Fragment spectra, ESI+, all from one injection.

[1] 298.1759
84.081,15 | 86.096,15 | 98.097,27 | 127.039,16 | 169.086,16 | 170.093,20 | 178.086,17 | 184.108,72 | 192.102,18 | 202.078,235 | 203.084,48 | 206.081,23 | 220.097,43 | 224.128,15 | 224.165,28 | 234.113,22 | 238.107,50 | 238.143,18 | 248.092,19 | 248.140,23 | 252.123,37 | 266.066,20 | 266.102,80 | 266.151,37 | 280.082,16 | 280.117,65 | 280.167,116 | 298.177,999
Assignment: Tentative composition C14H24N3O4+. Another ion of the same compound would help confirm this. Retention 223 s.

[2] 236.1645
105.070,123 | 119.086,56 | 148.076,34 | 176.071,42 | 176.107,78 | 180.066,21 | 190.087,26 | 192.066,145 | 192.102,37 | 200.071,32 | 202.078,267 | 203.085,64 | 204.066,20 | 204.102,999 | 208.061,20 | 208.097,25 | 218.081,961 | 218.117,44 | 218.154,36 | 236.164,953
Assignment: Tentative composition C14H22NO2+. The call may need more than this one scan. Retention 220 s.

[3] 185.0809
79.054,110 <C6H7+> | 81.070,93 <C6H9+> | 85.028,115 <C4H5O2+> | 95.085,92 <C7H11+ loss of C2H2O4> | 97.065,368 <C6H9O+ loss of C3H4O3> | 111.044,365 <C6H7O2+ loss of C3H6O2> | 117.980,294 | 121.102,109 | 123.117,93 | 125.060,999 <C7H9O2+ loss of C2H4O2> | 125.096,137 | 129.070,237 | 135.044,117 <C8H7O2+ loss of CH6O2> | 139.075,260 <C8H11O2+ loss of CH2O2> | 139.112,140 | 142.077,184 | 143.086,192 | 149.096,96 | 153.055,490 <C8H9O3+ loss of CH4O> | 157.065,211 | 157.086,141 <C8H13O3+ loss of CO> | 157.101,512 | 167.070,316 <C9H11O3+ loss of H2O> | 167.107,195 | 170.109,136 | 171.065,95 <C8H11O4+ loss of CH2> | 172.006,179 | 185.081,764 <precursor>
Assignment: C9H13O4+; most likely C9H12O4 as [M+H]+. No structure assigned. Retention 218 s.
Ranked candidates for C9H12O4 [M+H]+: methyl 3-(2-methyl-5-oxo-2H-furan-4-yl)propanoate, COC(=O)CCC1=CC(C)OC1=O (7%); Buergerinin G, CC12CC3OC(=O)CC3(CCO1)O2 (6%); methyl 2-[(1R,2R)-2-formyl-4-oxocyclopentyl]acetate, COC(=O)CC1CC(=O)CC1C=O (4%); other (83%)

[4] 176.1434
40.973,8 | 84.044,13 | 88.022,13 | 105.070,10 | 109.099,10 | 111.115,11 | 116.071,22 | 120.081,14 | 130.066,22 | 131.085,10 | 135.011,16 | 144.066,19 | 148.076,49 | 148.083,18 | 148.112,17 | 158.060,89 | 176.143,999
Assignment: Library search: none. No formula scored well. Mass differences fit C2H4 to 148.112, C2H7N to 131.085, C4H8 to 120.081. Fragments with one fitting formula: 148.112 C10H14N+, 131.085 C10H11+, 120.081 C8H10N+, 105.070 C8H9+. Retention 217 s.

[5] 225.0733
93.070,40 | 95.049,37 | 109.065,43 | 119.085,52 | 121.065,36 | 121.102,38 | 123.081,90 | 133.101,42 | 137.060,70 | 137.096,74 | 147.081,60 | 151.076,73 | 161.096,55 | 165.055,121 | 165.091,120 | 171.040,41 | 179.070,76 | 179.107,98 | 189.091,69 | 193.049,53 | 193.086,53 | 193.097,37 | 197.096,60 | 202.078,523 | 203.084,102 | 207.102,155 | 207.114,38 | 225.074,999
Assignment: Tentative composition C9H14NaO5+. The call may need more than this one scan. Retention 218 s.

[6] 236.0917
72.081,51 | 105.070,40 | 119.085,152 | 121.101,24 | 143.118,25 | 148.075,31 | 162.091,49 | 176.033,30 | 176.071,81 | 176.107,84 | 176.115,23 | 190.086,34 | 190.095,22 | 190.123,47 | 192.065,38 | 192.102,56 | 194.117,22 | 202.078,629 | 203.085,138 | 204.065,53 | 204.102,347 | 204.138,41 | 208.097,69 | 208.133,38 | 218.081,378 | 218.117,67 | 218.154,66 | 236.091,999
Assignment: Tentative composition C12H14NO4+. Retention 222 s.

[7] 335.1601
125.060,103 <C7H9O2+> | 142.086,194 <C7H12NO2+> | 173.097,43 <C12H13O+> | 185.097,39 <C13H13O+> | 187.112,43 <C13H15O+> | 201.092,55 <C13H13O2+> | 202.078,271 | 203.084,52 | 215.070,39 <C13H11O3+> | 215.107,53 <C14H15O2+> | 227.107,39 <C15H15O2+> | 229.086,70 <C14H13O3+> | 229.122,58 <C15H17O2+> | 243.101,66 <C15H15O3+ loss of C2H8N2O2> | 257.079,48 | 257.116,48 | 271.095,58 | 271.134,39 | 275.141,39 | 289.106,94 | 289.144,61 | 303.098,55 | 303.135,257 <C16H19N2O4+ loss of CH4O> | 317.102,68 | 317.114,66 | 317.140,42 | 317.152,68 | 335.161,999 <precursor>
Assignment: Tentative composition C17H23N2O5+. Another ion of the same compound would help confirm this. Retention 221 s.

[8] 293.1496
122.060,27 <C7H8NO+> | 124.076,177 <C7H10NO+> | 159.081,17 <C11H11O+> | 161.096,18 <C11H13O+> | 163.112,21 <C11H15O+> | 187.075,26 <C12H11O2+> | 187.112,24 <C13H15O+> | 191.107,15 <C12H15O2+> | 201.090,18 <C13H13O2+ loss of C2H8N2O2> | 202.078,114 | 203.084,19 | 204.139,19 <C13H18NO+ loss of C2H3NO3> | 205.086,20 <C12H13O3+ loss of C3H8N2O> | 215.070,17 <C13H11O3+ loss of C2H10N2O> | 215.107,17 <C14H15O2+ loss of CH6N2O2> | 219.102,16 <C13H15O3+ loss of C2H6N2O> | 229.086,16 <C14H13O3+ loss of CH8N2O> | 230.118,16 <C14H16NO2+ loss of CH5NO2> | 233.081,24 <C13H13O4+ loss of C2H8N2> | 247.095,23 | 247.130,25 | 247.148,18 | 248.128,51 <C14H18NO3+ loss of CH3NO> | 261.124,34 | 275.091,16 | 275.142,46 | 276.123,30 <C15H18NO4+ loss of NH3> | 293.150,999 <precursor>
Assignment: C15H21N2O4+; most likely C15H20N2O4 as [M+H]+. No structure assigned. This scan alone may not settle the call. Retention 219 s.

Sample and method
Listed for the study as a whole: Synechococcus, environmental samples
MS platform: Orbitrap Exploris 480
Material: DOM extract with medium algal extract (15 ug)
Method: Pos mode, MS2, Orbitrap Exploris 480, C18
Study: DOM Interlab Ring Trial LCMS - Lab 26
Accession: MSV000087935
